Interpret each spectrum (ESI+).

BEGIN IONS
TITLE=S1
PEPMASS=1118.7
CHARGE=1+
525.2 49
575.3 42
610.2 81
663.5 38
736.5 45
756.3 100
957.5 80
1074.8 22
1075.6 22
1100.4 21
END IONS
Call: Ion formula probably C60H96N9O11+. Another ion of the same compound would help confirm this. Retention time: 38.0 min. CE 35.

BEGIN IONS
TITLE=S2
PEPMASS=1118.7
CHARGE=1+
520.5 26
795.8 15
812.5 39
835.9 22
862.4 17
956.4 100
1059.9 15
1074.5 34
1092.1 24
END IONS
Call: Ion formula probably C60H96N9O11+. Another ion of the same compound would help confirm this. Retention time: 38.3 min. CE 35.

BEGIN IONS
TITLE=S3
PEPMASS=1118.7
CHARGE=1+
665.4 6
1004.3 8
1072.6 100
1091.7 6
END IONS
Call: Ion formula probably C60H96N9O11+. Another ion of the same compound would help confirm this. Retention time: 37.9 min. CE 35.

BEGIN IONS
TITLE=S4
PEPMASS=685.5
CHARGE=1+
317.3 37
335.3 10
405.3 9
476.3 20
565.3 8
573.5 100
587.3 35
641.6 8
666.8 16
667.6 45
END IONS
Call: Ion formula probably C38H70O8P+. This scan alone may not settle the call. Retention time: 37.9 min. CE 35.

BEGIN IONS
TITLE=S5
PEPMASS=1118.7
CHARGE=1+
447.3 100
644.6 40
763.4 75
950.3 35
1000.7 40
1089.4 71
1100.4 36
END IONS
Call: Ion formula probably C60H96N9O11+. Another ion of the same compound would help confirm this. Retention time: 38.1 min. CE 35.

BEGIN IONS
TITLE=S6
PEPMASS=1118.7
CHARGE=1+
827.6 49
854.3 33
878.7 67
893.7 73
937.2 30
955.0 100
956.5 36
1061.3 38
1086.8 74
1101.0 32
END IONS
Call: Ion formula probably C60H96N9O11+. Another ion of the same compound would help confirm this. Retention time: 38.5 min. CE 35.

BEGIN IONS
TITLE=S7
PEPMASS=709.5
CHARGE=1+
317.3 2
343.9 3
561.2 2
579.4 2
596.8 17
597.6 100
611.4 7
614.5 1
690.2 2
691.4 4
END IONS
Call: Ion formula probably C40H70O8P+. This scan alone may not settle the call. Retention time: 38.7 min. CE 35.

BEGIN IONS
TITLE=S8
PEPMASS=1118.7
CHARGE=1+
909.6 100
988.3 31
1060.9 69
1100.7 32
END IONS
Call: Ion formula probably C60H96N9O11+. Another ion of the same compound would help confirm this. Retention time: 38.1 min. CE 35.

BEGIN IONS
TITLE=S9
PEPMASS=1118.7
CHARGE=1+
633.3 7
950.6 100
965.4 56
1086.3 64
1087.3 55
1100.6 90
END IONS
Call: Ion formula probably C60H96N9O11+. Another ion of the same compound would help confirm this. Retention time: 38.4 min. CE 35.

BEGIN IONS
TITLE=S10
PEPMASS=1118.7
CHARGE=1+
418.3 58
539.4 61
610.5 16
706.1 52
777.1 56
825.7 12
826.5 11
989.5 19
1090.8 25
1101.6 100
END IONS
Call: Ion formula probably C60H96N9O11+. Another ion of the same compound would help confirm this. Retention time: 38.7 min. CE 35.

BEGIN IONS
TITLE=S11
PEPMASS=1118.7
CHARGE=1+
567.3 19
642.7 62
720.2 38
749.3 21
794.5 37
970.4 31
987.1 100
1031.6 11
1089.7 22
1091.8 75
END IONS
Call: Ion formula probably C60H96N9O11+. Another ion of the same compound would help confirm this. Retention time: 38.3 min. CE 35.

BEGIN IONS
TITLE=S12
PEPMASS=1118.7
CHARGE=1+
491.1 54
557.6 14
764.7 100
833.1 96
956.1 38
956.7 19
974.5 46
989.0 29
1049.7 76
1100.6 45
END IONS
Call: Ion formula probably C60H96N9O11+. Another ion of the same compound would help confirm this. Retention time: 38.5 min. CE 35.

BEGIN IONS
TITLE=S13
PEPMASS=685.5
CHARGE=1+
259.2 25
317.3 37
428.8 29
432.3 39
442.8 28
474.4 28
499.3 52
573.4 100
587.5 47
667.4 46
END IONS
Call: A weak lead: PA 35:3, C38H69O8P, [M+H]+. Retention time: 38.5 min. CE 35.

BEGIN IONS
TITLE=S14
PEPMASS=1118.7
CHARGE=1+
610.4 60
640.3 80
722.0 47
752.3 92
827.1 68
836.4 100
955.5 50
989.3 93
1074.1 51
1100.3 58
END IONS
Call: Ion formula probably C60H96N9O11+. Another ion of the same compound would help confirm this. Retention time: 38.4 min. CE 35.

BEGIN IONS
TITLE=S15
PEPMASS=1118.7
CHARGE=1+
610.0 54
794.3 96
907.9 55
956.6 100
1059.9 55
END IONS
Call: Ion formula probably C60H96N9O11+. Another ion of the same compound would help confirm this. Retention time: 38.4 min. CE 35.

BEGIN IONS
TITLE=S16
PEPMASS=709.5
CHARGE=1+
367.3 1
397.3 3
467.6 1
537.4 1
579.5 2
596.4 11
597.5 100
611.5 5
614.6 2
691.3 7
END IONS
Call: Ion formula probably C40H70O8P+. Retention time: 38.5 min. CE 35.
Possible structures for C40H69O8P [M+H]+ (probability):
CCC=CCC=CCC=CCC=CCCCCCCCCC(=O)OC(COC(=O)CCCCCCCC=CCCCC)COP(=O)(O)OC 16%
CCC=CCC=CCC=CCCCCCCCCCC(=O)OC(COC(=O)CCCCCCCC=CCC=CCCC)COP(=O)(O)OC 6%
CCC=CCC=CCC=CCCCCCCCC(=O)OC(COC(=O)CCCCCCCC=CCC=CCCCCC)COP(=O)(O)OC 6%
CCC=CCC=CCC=CCCCCCC(=O)OC(COC(=O)CCCCCCCCCC=CCC=CCCCCC)COP(=O)(O)OC 6%
CCC=CCC=CCC=CCC=CCCCCCCC(=O)OC(COC(=O)CCCCCCCC=CCCCCCC)COP(=O)(O)OC 5%
something else 61%

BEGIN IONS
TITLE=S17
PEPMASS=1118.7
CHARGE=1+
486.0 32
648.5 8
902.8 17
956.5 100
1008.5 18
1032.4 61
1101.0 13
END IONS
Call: Ion formula probably C60H96N9O11+. Another ion of the same compound would help confirm this. Retention time: 38.0 min. CE 35.

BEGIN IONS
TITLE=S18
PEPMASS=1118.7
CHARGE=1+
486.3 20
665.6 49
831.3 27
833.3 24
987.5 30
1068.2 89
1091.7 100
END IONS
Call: Ion formula probably C60H96N9O11+. Another ion of the same compound would help confirm this. Retention time: 38.0 min. CE 35.

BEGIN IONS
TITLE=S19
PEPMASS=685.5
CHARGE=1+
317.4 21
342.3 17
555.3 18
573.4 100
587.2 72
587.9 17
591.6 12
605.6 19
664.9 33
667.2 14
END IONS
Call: Ion formula probably C38H70O8P+. This scan alone may not settle the call. Retention time: 37.9 min. CE 35.

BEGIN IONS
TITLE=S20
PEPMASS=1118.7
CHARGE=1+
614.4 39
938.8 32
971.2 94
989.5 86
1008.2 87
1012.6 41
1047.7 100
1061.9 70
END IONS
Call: Ion formula probably C60H96N9O11+. Another ion of the same compound would help confirm this. Retention time: 38.1 min. CE 35.

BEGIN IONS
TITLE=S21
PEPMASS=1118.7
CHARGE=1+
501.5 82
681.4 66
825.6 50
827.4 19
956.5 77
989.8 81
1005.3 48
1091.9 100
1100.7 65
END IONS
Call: Ion formula probably C60H96N9O11+. Another ion of the same compound would help confirm this. Retention time: 38.6 min. CE 35.

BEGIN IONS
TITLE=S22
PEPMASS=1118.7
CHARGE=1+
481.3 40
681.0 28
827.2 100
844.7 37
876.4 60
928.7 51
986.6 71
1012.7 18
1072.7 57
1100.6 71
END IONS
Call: Ion formula probably C60H96N9O11+. Another ion of the same compound would help confirm this. Retention time: 38.6 min. CE 35.

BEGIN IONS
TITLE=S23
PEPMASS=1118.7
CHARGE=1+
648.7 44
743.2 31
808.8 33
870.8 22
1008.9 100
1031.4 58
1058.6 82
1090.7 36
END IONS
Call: Ion formula probably C60H96N9O11+. Another ion of the same compound would help confirm this. Retention time: 38.3 min. CE 35.

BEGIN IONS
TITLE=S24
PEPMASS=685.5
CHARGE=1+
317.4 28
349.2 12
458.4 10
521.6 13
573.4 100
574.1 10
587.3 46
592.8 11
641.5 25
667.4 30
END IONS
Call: Ion formula probably C38H70O8P+. This scan alone may not settle the call. Retention time: 37.9 min. CE 35.

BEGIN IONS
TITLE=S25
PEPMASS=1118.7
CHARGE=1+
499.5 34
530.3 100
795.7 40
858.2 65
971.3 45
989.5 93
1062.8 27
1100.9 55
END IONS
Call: Ion formula probably C60H96N9O11+. Another ion of the same compound would help confirm this. Retention time: 38.2 min. CE 35.

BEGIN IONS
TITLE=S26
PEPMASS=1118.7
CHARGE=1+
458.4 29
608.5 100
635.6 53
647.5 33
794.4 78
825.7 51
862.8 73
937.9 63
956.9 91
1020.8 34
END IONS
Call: Ion formula probably C60H96N9O11+. Another ion of the same compound would help confirm this. Retention time: 38.5 min. CE 35.

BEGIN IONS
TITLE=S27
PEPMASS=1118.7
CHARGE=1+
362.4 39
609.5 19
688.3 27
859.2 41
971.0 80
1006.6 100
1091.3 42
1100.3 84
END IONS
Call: Ion formula probably C60H96N9O11+. Another ion of the same compound would help confirm this. Retention time: 37.9 min. CE 35.

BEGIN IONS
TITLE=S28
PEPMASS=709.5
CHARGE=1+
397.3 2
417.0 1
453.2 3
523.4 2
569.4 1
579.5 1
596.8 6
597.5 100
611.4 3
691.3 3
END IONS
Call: Tentatively CCC=CCC=CCC=CCCCCCCCC(=O)OC(COC(=O)CCCCCCCC=CCC=CCCCCC)COP(=O)(O)OC or a related isomer (C40H69O8P, [M+H]+). This scan alone may not settle the call. Retention time: 38.5 min. CE 35.
Possible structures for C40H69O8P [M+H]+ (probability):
CCC=CCC=CCC=CCCCCCCCCCC(=O)OC(COC(=O)CCCCCCCC=CCC=CCCC)COP(=O)(O)OC 11%
CCC=CCC=CCC=CCC=CCCCCCCCCC(=O)OC(COC(=O)CCCCCCCC=CCCCC)COP(=O)(O)OC 7%
CCC=CCC=CCC=CCCCCCCCC(=O)OC(COC(=O)CCCCCCCC=CCC=CCCCCC)COP(=O)(O)OC 7%
CCC=CCC=CCC=CCC=CCCCCCCC(=O)OC(COC(=O)CCCCCCCC=CCCCCCC)COP(=O)(O)OC 6%
CCC=CCC=CCC=CCCCCCC(=O)OC(COC(=O)CCCCCCCCCC=CCC=CCCCCC)COP(=O)(O)OC 5%
something else 64%

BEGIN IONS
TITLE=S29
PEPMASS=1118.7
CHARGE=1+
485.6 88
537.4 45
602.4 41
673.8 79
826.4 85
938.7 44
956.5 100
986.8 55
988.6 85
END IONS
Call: Ion formula probably C60H96N9O11+. Another ion of the same compound would help confirm this. Retention time: 38.7 min. CE 35.

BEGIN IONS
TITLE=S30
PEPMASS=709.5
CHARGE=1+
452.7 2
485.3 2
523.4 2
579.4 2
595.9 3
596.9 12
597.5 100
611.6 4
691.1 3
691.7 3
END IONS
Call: Ion formula probably C40H70O8P+. This scan alone may not settle the call. Retention time: 38.5 min. CE 35.

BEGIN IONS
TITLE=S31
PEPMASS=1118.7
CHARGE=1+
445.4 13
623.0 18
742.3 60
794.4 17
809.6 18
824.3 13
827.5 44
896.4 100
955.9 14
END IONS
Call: Ion formula probably C60H96N9O11+. Another ion of the same compound would help confirm this. Retention time: 38.2 min. CE 35.

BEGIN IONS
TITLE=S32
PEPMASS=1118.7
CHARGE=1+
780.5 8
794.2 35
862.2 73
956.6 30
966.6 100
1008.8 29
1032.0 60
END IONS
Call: Ion formula probably C60H96N9O11+. Another ion of the same compound would help confirm this. Retention time: 37.9 min. CE 35.

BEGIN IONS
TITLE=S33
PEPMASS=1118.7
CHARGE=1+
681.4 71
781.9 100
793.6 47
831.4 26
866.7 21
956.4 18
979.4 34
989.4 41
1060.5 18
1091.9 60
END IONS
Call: Ion formula probably C60H96N9O11+. Another ion of the same compound would help confirm this. Retention time: 38.2 min. CE 35.

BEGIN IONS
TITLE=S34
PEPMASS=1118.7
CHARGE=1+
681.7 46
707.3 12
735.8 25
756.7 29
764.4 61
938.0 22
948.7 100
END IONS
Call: Ion formula probably C60H96N9O11+. Another ion of the same compound would help confirm this. Retention time: 38.3 min. CE 35.

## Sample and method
Study organism: Brassica oleracea var. capitata
Acquired on: LTQ-FT (Thermo Fisher Scientific)
Sample metadata: organism: Brassica oleracea var. capitata; tissue: leaf; cultivar: Satsukiou
Data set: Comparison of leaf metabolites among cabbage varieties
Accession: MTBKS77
